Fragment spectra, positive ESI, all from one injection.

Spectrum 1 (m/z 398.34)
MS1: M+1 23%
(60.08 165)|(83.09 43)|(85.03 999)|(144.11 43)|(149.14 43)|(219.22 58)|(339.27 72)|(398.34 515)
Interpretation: Best ion formula, uncertain: C27H44NO+. This spectrum alone may not be enough to confirm it. Elutes at 143 s.

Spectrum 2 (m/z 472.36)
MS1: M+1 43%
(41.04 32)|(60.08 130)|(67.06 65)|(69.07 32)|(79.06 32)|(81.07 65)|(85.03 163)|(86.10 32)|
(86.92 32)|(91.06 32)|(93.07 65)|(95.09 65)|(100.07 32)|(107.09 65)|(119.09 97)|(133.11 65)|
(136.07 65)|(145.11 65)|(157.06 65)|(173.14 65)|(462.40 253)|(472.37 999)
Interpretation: Best ion formula, uncertain: C26H50NO6+. This spectrum alone may not be enough to confirm it. Elutes at 149 s.

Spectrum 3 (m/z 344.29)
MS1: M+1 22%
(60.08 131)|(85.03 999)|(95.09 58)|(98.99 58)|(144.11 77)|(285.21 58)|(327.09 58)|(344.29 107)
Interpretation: Best ion formula, uncertain: C23H38NO+. This spectrum alone may not be enough to confirm it. Elutes at 156 s.

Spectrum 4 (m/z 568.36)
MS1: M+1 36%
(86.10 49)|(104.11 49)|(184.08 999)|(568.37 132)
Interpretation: Ion C27H55NO9P+, likely [M+H]+ of C27H54NO9P; structure open. A better scan would help confirm this. Estimated probability 0.76. Elutes at 157 s.

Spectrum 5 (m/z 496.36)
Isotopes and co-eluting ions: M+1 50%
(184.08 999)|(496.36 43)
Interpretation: Best ion formula, uncertain: C28H50NO6+. This spectrum alone may not be enough to confirm it. Estimated probability 0.69. Elutes at 161 s.

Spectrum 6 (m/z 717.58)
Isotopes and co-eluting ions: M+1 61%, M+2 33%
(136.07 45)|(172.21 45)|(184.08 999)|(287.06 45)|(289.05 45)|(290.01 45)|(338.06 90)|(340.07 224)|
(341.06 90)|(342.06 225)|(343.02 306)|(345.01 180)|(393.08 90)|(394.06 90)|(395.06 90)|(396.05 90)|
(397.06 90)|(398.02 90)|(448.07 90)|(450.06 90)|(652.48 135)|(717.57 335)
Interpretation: Best ion formula, uncertain: C40H82N2O6P+. A better scan would help confirm this. Elutes at 164 s.

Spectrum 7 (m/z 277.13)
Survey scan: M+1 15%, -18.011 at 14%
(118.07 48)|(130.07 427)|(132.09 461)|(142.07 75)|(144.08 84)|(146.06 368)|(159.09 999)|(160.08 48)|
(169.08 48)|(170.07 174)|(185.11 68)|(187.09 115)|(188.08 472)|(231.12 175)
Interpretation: Best ion formula, uncertain: C13H17N4O3+. A better scan would help confirm this. Elutes at 168 s.

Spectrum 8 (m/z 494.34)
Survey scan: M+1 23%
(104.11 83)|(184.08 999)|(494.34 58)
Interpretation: Best ion formula, uncertain: C28H48NO6+. This spectrum alone may not be enough to confirm it. Elutes at 170 s.

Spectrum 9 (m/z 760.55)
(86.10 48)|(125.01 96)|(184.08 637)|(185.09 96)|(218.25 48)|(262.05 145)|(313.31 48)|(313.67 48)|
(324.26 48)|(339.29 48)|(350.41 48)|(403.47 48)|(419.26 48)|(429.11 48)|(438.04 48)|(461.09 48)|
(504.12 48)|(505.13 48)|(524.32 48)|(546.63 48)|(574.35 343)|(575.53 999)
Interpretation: A weak lead: PS O-35:2, C41H78NO9P, [M+H]+. A better scan would help confirm this. Estimated probability 0.58. Elutes at 171 s.

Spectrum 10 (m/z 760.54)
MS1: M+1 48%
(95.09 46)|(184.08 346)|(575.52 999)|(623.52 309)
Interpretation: Best ion formula, uncertain: C41H79NO9P+. A better scan would help confirm this. Estimated probability 0.72. Elutes at 175 s.

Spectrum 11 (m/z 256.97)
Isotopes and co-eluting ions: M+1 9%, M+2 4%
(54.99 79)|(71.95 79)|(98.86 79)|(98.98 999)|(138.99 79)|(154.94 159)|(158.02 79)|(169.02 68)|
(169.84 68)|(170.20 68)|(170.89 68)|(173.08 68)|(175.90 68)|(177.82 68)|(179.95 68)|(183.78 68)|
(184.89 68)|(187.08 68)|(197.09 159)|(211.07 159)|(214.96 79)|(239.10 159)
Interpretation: Likely inorganic or metal-containing ion. A better scan would help confirm this. Estimated probability 0.78. Elutes at 179 s.

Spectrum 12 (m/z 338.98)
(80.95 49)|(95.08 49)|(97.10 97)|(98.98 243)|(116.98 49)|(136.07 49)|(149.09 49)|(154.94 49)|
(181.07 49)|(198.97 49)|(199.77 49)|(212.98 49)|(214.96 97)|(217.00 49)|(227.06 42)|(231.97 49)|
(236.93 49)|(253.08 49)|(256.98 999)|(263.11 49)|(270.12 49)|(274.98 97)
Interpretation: Likely inorganic or metal-containing ion. A better scan would help confirm this. Estimated probability 0.78. Elutes at 179 s.

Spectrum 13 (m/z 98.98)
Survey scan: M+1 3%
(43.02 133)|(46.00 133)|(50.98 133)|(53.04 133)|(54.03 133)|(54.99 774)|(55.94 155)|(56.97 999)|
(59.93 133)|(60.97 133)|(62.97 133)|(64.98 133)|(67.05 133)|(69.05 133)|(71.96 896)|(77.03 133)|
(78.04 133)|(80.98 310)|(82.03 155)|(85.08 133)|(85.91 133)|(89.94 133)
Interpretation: Likely inorganic or metal-containing ion. A better scan would help confirm this. Estimated probability 0.78. Elutes at 180 s.

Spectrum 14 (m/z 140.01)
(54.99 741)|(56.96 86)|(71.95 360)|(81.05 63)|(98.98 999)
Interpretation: Likely inorganic or metal-containing ion. Estimated probability 0.80. Elutes at 180 s.

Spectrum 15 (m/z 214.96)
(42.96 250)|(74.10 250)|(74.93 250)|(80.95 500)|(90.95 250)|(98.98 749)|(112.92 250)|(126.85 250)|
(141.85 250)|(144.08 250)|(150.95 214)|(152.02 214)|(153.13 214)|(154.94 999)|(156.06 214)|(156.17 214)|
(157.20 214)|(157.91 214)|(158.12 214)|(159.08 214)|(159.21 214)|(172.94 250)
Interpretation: Likely inorganic or metal-containing ion. A better scan would help confirm this. Estimated probability 0.78. Elutes at 181 s.

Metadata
Species: Homo sapiens
Mass spectrometer: ABI Sciex 6600 TripleTOF
Preparation in this study: Cells extracted with acetonitrile:methanol:water 2:2:1 with labeled internal standards, homogenized, sonicated, dried, reconstituted in 50% acetonitrile; HILIC (BEH Amide) UPLC with TripleTOF 6600 IDA, positive mode.
Study design: Untargeted metabolomics of MCF-7 breast cancer cells comparing control cells with YEATS4 knockdown cells. The study tests how this histone crotonylation reader affects fatty acid metabolism. Pooled QC samples were also run.
Strain: MCF-7
Genotype: wild type
Material: breast cancer cells
Sample: chromatography: Reversed phase; ACQUITY UPLC BEH Amide (100 x 2.1mm,1.7um)
Data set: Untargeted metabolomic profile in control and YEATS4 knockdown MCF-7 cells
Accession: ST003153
